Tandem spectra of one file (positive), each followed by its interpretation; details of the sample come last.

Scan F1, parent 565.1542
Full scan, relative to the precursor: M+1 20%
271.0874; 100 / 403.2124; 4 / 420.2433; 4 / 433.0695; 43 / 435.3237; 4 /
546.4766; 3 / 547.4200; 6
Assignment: Ion formula C26H29O14+; adduct and structure open. A better scan would help confirm this. Some main peaks are unassigned, so the spectrum may be mixed. RT = 52.0 min CE 35.

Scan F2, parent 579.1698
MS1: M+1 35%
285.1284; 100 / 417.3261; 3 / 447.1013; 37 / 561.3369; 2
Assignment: Formula candidates: C31H33O7P2+ 0.27. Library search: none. RT = 52.1 min CE 35.

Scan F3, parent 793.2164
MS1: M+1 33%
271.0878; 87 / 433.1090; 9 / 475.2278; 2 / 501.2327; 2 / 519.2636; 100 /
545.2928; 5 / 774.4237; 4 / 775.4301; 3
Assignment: Ion formula probably C34H42NaO20+. A better scan would help confirm this. RT = 52.2 min CE 35.

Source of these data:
Listed for the study as a whole: Petroselinum crispum, blank sample
Mass spectrometer: LTQ-FT (Thermo Fisher Scientific)
This injection: cultivar: Paramount; organism: Petroselinum crispum; tissue: root
Title: LC-MS analysis of parsley
